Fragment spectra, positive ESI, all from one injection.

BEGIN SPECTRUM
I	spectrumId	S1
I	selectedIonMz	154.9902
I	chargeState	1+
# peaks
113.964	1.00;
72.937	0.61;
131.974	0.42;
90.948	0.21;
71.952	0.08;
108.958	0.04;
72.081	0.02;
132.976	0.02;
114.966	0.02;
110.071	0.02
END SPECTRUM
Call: Likely inorganic or metal-containing ion. Estimated probability 0.80. tR 201 s.

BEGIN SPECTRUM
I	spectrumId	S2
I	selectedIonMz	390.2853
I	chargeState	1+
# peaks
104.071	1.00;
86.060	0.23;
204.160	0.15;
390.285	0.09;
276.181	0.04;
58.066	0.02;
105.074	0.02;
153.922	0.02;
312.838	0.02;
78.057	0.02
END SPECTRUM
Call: Tentative formulas, best first: C20H40NO6+ (74% of fragment height). Under C20H40NO6+: main product ions: 204.160 C10H22NO3+, 104.071 C4H10NO2+, 86.060 C4H8NO+. tR 230 s.

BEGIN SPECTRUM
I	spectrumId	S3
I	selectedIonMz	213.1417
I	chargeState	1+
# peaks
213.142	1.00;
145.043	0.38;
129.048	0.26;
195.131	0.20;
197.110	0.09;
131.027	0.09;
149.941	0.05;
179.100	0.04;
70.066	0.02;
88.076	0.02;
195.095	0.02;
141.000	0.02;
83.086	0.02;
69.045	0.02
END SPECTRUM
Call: Likely inorganic or metal-containing ion. A better scan would help confirm this. Estimated probability 0.78. tR 217 s.

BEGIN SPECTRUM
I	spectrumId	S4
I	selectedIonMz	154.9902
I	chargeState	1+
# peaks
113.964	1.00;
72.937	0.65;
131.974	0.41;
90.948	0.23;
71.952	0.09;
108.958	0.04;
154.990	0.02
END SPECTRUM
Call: Likely inorganic or metal-containing ion. Estimated probability 0.80. tR 223 s.

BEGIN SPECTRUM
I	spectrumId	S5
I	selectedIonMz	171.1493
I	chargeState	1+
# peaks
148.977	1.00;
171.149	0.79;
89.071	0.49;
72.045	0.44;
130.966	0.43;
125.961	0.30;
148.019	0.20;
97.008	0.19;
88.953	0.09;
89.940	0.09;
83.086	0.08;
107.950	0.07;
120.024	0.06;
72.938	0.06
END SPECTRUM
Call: Ion formula probably C9H19N2O+. Some main peaks are unassigned, so the spectrum may be mixed. tR 223 s.

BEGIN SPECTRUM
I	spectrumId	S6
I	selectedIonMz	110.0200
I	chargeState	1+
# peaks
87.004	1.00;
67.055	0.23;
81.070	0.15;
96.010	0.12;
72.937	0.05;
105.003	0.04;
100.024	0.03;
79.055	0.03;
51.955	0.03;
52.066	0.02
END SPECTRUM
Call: Likely magnesium adduct ion: MgC2H4N3O+. A better scan would help confirm this. Estimated probability 0.90. tR 228 s.

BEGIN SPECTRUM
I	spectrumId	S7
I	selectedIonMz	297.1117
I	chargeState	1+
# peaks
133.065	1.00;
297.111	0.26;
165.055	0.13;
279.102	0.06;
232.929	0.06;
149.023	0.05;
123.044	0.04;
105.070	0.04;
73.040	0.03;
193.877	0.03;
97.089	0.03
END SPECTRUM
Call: The ion is C18H17O4+. Estimated probability 1.00. tR 216 s.
Assigned peaks: 297.111: C18H17O4+ precursor; 279.102: C18H15O3+ (H2O lost); 165.055: C9H9O3+ (C9H8O lost); 149.023: C8H5O3+ (C10H12O lost); 133.065: C9H9O+ (C9H8O3 lost)
Possible structures for C18H18O5 [M+H-H2O]+ (probability): 4-Hydroxyenterolactone, O=C1OCC(Cc2cccc(O)c2)C1Cc1ccc(O)c(O)c1: 0.24; 5-Hydroxyenterolactone, O=C1OCC(Cc2cccc(O)c2)C1Cc1cc(O)cc(O)c1: 0.20; 6-Hydroxyenterolactone, O=C1OCC(Cc2cccc(O)c2)C1Cc1cc(O)ccc1O: 0.09; 2-Hydroxyenterolactone, O=C1OCC(Cc2cccc(O)c2)C1Cc1cccc(O)c1O: 0.04; none of these: 0.43

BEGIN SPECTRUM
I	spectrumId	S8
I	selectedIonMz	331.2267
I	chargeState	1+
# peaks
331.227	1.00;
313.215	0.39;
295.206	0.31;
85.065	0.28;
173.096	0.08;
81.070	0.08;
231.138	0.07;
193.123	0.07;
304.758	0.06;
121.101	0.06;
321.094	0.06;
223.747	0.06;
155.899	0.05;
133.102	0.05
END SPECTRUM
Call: Likely formula C21H30O3 ([M+H]+, ion C21H31O3+). Estimated probability 0.78. tR 214 s.
Assigned peaks: 331.227: C21H31O3+ precursor; 295.206: C21H27O+ (2 H2O lost); 231.138: C15H19O2+ (C6H12O lost); 193.123: C12H17O2+ (C9H14O lost); 173.096: C12H13O+ (C9H18O2 lost); 133.102: C10H13+ (C11H18O3 lost); 121.101: C9H13+; 85.065: C5H9O+; 81.070: C6H9+
Possible structures for C21H30O3 [M+H]+ (probability): 4beta,5beta-Epoxypregnane-3,20-dione, CC(=O)C1CCC2C3CCC45OC4C(=O)CCC5(C)C3CCC12C: 0.05; CCC12CC(=O)C3C4CCC(=O)CC4CCC3C1CCC2C(C)=O: 0.05; 7-Ketopregnenolone, CC(=O)C1CCC2C3C(=O)C=C4CC(O)CCC4(C)C3CCC12C: 0.04; CC(=O)C1CCC2C3CCC4CC5CCC4(C)C3(O5)C(=O)CC12C: 0.04; none of these: 0.82

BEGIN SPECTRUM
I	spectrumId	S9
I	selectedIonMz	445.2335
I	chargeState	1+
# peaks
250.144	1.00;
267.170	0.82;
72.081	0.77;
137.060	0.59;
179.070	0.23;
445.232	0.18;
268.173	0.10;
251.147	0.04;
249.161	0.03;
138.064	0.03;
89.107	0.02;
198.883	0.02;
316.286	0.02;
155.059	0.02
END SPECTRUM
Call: [M+H]+ of C24H32N2O6; best candidate, uncertain: JBIR-94, COc1cc(CCC(=O)NCCCCNC(=O)CCc2ccc(O)c(OC)c2)ccc1O. Estimated probability 0.70. tR 203 s.
Assigned peaks: 445.232: C24H33N2O6+ precursor; 267.170: C14H23N2O3+ (C10H10O3 lost); 250.144: C14H20NO3+ (C10H13NO3 lost); 179.070: C10H11O3+; 137.060: C8H9O2+; 72.081: C4H10N+
Possible structures for C24H32N2O6 [M+H]+ (probability): JBIR-94, COc1cc(CCC(=O)NCCCCNC(=O)CCc2ccc(O)c(OC)c2)ccc1O: 0.70; none of these: 0.30

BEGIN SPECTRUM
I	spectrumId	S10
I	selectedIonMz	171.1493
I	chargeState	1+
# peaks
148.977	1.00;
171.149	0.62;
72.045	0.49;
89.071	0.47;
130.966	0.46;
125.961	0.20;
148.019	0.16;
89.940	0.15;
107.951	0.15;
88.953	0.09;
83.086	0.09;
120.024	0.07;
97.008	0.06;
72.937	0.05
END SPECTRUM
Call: Ion formula probably C9H19N2O+. Some main peaks are unassigned, so the spectrum may be mixed. tR 202 s.

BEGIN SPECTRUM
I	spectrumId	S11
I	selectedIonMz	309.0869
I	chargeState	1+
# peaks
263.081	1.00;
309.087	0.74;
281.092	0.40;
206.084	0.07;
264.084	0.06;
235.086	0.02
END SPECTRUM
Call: [M+H]+ of C17H12N2O4, probably Flazin, O=C(O)c1cc2c([nH]c3ccccc32)c(-c2ccc(CO)o2)n1. Estimated probability 0.76. tR 228 s.
Assigned peaks: 309.087: C17H13N2O4+ precursor; 281.092: C16H13N2O3+ (CO lost); 263.081: C16H11N2O2+ (CH2O2 lost)
Possible structures for C17H12N2O4 [M+H]+ (probability): Flazin, O=C(O)c1cc2c([nH]c3ccccc32)c(-c2ccc(CO)o2)n1: 0.76; none of these: 0.24

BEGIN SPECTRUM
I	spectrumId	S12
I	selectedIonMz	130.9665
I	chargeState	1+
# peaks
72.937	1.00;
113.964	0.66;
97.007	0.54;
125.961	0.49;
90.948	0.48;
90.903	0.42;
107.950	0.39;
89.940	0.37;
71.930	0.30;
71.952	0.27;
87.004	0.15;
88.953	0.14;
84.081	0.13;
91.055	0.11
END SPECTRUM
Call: Likely iron adduct ion: FeC2H5NO2+. Estimated probability 0.97. tR 226 s.

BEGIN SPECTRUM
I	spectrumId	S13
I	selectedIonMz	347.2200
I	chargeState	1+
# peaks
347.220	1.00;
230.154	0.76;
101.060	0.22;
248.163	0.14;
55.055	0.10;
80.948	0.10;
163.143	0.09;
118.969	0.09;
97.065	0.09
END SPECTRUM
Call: Low-mass fragments fit 101.060 C5H9O2+, 97.065 C6H9O+. tR 210 s.

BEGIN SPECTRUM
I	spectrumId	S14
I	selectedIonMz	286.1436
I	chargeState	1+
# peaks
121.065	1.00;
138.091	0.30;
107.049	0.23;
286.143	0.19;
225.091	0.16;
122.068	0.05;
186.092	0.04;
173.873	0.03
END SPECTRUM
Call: [M+H]+ of C17H19NO3, probably 3-(4-hydroxyphenyl)-N-[2-(4-hydroxyphenyl)ethyl]propanamide, O=C(CCc1ccc(O)cc1)NCCc1ccc(O)cc1. Estimated probability 0.72. tR 198 s.
Assigned peaks: 286.143: C17H20NO3+ precursor; 225.091: C15H13O2+ (C2H7NO lost); 138.091: C8H12NO+ (C9H8O2 lost); 121.065: C8H9O+ (C9H11NO2 lost); 107.049: C7H7O+ hydroxybenzyl
Possible structures for C17H19NO3 [M+H]+ (probability): 3-(4-hydroxyphenyl)-N-[2-(4-hydroxyphenyl)ethyl]propanamide, O=C(CCc1ccc(O)cc1)NCCc1ccc(O)cc1: 0.72; none of these: 0.28

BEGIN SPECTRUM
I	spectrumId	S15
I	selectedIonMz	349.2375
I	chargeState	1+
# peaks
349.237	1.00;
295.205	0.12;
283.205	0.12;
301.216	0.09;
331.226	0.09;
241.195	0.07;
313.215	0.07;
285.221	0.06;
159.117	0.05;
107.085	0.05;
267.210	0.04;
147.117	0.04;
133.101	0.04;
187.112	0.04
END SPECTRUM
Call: [M+H]+ of C21H32O4; best candidate, uncertain: Alfadolone, CC12CC(=O)C3C(CCC4CC(O)CCC43C)C1CCC2C(=O)CO. Estimated probability 0.61. tR 200 s.
Assigned peaks: 349.237: C21H33O4+ precursor; 331.226: C21H31O3+ (H2O lost); 301.216: C20H29O2+ (CH4O2 lost); 295.205: C21H27O+ (3 H2O lost); 285.221: C20H29O+ (CH2O2 + H2O lost); 283.205: C20H27O+ (CH6O3 lost); 267.210: C20H27+ (CH6O4 lost); 241.195: C18H25+ (C3H8O4 lost); 187.112: C13H15O+ (C8H18O3 lost); 159.117: C12H15+ (C9H18O4 lost); 147.117: C11H15+; 133.101: C10H13+; 107.085: C8H11+
Possible structures for C21H32O4 [M+H]+ (probability): Alfadolone, CC12CC(=O)C3C(CCC4CC(O)CCC43C)C1CCC2C(=O)CO: 0.61; CC(=O)C1(O)CCC2C3CCC4CC(O)CCC4(C)C3C(=O)CC21C: 0.07; CC12CCCCC1CCC1C2C2CC3(C(O)O2)C(C(=O)CO)CCC13: 0.05; CC12CCC(O)CC1CCC1C2C(=O)CC2(C)C1CCC(=O)C2(C)O: 0.04; none of these: 0.23

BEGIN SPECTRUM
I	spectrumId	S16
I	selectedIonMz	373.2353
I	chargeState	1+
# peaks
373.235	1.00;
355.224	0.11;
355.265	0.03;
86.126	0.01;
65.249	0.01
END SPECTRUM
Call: The ion is C21H34NaO4+. A better scan would help confirm this. Estimated probability 0.93. tR 230 s.
Assigned peaks: 373.235: C21H34NaO4+ precursor; 355.224: C21H32NaO3+ (H2O lost)
Possible structures for C21H34O4 [M+Na]+ (probability): CCCCCC(C)(O)C=CC1CCC(=O)C1CC=CCCCC(=O)O: 0.09; CCCCCC(C)(O)C=CC1C(O)=CC(O)C1CC=CCCCC=O: 0.03; none of these: 0.88

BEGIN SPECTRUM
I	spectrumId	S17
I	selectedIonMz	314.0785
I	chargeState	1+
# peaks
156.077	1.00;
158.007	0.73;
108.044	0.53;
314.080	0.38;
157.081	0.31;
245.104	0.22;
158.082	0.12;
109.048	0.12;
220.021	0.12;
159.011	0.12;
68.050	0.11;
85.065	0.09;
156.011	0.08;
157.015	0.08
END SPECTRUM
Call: Low-mass fragments fit 156.077 C6H10N3O2+, 108.044 C6H6NO+, 85.065 C5H9O+, 68.050 C4H6N+. tR 219 s.

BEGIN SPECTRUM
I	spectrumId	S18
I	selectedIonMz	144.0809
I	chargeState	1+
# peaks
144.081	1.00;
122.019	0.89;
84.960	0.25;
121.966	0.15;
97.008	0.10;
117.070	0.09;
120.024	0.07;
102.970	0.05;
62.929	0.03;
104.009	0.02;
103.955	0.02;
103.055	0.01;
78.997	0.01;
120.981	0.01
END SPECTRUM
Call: The ion is C10H10N+. May be an in-source fragment. Some main peaks are unassigned, so the spectrum may be mixed. tR 197 s.

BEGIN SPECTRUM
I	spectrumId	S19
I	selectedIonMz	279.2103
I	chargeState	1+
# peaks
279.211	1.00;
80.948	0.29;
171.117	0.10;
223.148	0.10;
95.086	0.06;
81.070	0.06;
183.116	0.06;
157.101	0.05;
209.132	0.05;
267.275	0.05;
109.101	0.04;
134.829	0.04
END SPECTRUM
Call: Ion formula probably C21H27+. A better scan would help confirm this. Estimated probability 0.87. tR 241 s.
Assigned peaks: 279.211: C21H27+ precursor; 223.148: C17H19+ (C4H8 lost); 209.132: C16H17+ (C5H10 lost); 183.116: C14H15+ (C7H12 lost); 171.117: C13H15+ (C8H12 lost); 157.101: C12H13+ (C9H14 lost); 109.101: C8H13+ (C13H14 lost); 95.086: C7H11+ (C14H16 lost); 81.070: C6H9+ (C15H18 lost)

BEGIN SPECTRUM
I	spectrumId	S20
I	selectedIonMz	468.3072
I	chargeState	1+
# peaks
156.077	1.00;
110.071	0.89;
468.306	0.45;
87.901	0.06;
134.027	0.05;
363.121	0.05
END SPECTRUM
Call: The ion is C24H42N3O6+. A better scan would help confirm this. Estimated probability 0.94. tR 215 s.
Assigned peaks: 468.306: C24H42N3O6+ precursor; 156.077: C6H10N3O2+; 110.071: C5H8N3+

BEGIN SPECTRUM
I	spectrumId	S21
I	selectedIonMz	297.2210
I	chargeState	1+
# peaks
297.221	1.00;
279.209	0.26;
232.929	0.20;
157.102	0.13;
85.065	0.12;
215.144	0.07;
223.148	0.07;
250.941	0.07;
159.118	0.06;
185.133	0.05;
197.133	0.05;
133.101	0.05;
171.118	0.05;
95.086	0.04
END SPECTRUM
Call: The ion is C21H29O+. A better scan would help confirm this. tR 240 s.

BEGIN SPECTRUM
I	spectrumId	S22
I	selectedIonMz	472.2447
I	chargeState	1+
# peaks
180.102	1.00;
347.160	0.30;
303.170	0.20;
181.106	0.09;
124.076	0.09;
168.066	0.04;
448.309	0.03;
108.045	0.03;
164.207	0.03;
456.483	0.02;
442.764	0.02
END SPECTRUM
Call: Low-mass fragments fit 124.076 C7H10NO+. Tentative formulas, best first: C25H34N3O6+ (82% of fragment height). tR 225 s.

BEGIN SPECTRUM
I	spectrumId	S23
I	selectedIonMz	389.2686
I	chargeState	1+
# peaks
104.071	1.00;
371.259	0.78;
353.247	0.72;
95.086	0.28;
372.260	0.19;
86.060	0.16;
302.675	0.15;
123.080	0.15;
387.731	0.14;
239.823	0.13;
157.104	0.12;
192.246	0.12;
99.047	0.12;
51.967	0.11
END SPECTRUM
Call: The ion is C24H37O4+. A better scan would help confirm this. tR 219 s.

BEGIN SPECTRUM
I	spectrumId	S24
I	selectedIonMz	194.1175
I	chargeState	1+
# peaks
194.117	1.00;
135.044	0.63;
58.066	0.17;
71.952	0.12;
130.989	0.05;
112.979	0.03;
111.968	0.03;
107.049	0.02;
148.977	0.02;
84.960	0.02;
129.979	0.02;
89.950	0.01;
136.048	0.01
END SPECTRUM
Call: Likely formula C11H16NO2 ([M]+, ion C11H16NO2+). Estimated probability 0.81. tR 207 s.
Assigned peaks: 194.117: C11H16NO2+ precursor; 135.044: C8H7O2+ (C3H9N lost); 58.066: C3H8N+ (C8H8O2 lost)
Possible structures for C11H16NO2 [M]+ (probability): (4-carboxyphenyl)methyl-trimethylazanium, C[N+](C)(C)Cc1ccc(C(=O)O)cc1: 0.48; (3-carboxyphenyl)methyl-trimethylazanium, C[N+](C)(C)Cc1cccc(C(=O)O)c1: 0.03; none of these: 0.49

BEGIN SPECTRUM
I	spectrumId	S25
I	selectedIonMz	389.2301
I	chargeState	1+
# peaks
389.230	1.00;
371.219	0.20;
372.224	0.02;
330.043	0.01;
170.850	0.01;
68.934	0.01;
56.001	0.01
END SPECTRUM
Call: [M+Na]+ of C21H34O5; best candidate, uncertain: Arbaprostil, CCCCCC(C)(O)C=CC1C(O)CC(=O)C1CC=CCCCC(=O)O. Estimated probability 0.55. tR 207 s.
Assigned peaks: 389.230: C21H34NaO5+ precursor; 371.219: C21H32NaO4+ (H2O lost)
Possible structures for C21H34O5 [M+Na]+ (probability): Arbaprostil, CCCCCC(C)(O)C=CC1C(O)CC(=O)C1CC=CCCCC(=O)O: 0.55; 15(R)-15-methyl Prostaglandin D2, CCCCCC(C)(O)C=CC1C(=O)CC(O)C1CC=CCCCC(=O)O: 0.07; CCCCC(C)C(O)C=CC1C(O)CC(=O)C1CC=CCCCC(=O)O: 0.04; none of these: 0.34

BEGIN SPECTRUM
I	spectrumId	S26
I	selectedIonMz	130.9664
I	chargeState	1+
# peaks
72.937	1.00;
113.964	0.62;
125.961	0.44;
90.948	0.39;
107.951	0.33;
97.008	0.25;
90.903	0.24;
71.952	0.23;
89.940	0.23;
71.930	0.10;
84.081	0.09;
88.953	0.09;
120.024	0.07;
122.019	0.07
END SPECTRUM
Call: Likely inorganic or metal-containing ion. Estimated probability 0.80. tR 205 s.

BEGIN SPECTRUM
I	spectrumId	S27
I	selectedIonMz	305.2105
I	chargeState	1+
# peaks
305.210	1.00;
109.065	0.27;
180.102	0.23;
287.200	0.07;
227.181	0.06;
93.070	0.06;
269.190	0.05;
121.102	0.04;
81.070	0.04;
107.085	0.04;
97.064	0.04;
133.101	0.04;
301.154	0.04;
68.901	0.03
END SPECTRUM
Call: Likely formula C19H28O3 ([M+H]+, ion C19H29O3+). Estimated probability 0.79. tR 235 s.
Assigned peaks: 305.210: C19H29O3+ precursor; 287.200: C19H27O2+ (H2O lost); 269.190: C19H25O+ (2 H2O lost); 133.101: C10H13+ (C9H16O3 lost); 121.102: C9H13+ (C10H16O3 lost); 109.065: C7H9O+ (C12H20O2 lost); 107.085: C8H11+ (C11H18O3 lost); 97.064: C6H9O+; 93.070: C7H9+; 81.070: C6H9+
Possible structures for C19H28O3 [M+H]+ (probability): CC12CCC(=O)C=C1CCC1C2CCC2(C)C1CCC2(O)O: 0.07; CC1=CC(=O)CC2C1(C)CCC1CC(CC(=O)O)CCC12C: 0.05; CC12CCC3C(CCC4=CC(=O)CCC43C)C1C(O)(O)CC2: 0.03; none of these: 0.85

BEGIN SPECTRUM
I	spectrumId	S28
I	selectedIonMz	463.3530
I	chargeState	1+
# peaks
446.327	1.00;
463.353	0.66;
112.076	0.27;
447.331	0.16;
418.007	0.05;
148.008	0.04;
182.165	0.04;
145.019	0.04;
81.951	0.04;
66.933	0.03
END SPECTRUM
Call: The ion is C27H47N2O4+. A better scan would help confirm this. Estimated probability 0.95. tR 223 s.
Assigned peaks: 463.353: C27H47N2O4+ precursor; 446.327: C27H44NO4+ (NH3 lost); 112.076: C6H10NO+

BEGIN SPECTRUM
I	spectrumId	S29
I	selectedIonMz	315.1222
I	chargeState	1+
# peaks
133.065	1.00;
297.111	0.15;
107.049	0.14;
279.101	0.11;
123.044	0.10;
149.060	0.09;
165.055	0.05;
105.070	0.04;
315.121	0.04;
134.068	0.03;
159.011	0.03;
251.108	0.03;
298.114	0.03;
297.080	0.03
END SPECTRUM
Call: Tentatively 6-Hydroxyenterolactone, O=C1OCC(Cc2cccc(O)c2)C1Cc1cc(O)ccc1O or a related isomer (C18H18O5, [M+H]+). Likely class: Furanoid lignans. Estimated probability 0.52. tR 216 s.
Assigned peaks: 315.121: C18H19O5+ precursor; 279.101: C18H15O3+ (2 H2O lost); 165.055: C9H9O3+ (C9H10O2 lost); 149.060: C9H9O2+ (C9H10O3 lost); 133.065: C9H9O+ (C9H10O4 lost); 123.044: C7H7O2+ (C11H12O3 lost); 107.049: C7H7O+
Possible structures for C18H18O5 [M+H]+ (probability): 5-Hydroxyenterolactone, O=C1OCC(Cc2cccc(O)c2)C1Cc1cc(O)cc(O)c1: 0.26; 4'-Hydroxyenterolactone, O=C1OCC(Cc2ccc(O)c(O)c2)C1Cc1cccc(O)c1: 0.10; 4-Hydroxyenterolactone, O=C1OCC(Cc2cccc(O)c2)C1Cc1ccc(O)c(O)c1: 0.08; 6'-Hydroxyenterolactone, O=C1OCC(Cc2cc(O)ccc2O)C1Cc1cccc(O)c1: 0.04; 6-Hydroxyenterolactone, O=C1OCC(Cc2cccc(O)c2)C1Cc1cc(O)ccc1O: 0.04; none of these: 0.48

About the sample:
Source: Rattus
Mass spectrometer: Q Exactive
Preparation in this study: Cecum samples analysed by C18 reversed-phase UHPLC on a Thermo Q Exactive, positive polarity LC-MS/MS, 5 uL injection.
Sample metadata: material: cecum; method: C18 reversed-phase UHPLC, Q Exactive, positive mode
Project: SEED - Rat Cecum
Keywords: SEED, CMI, rat, cecum
MassIVE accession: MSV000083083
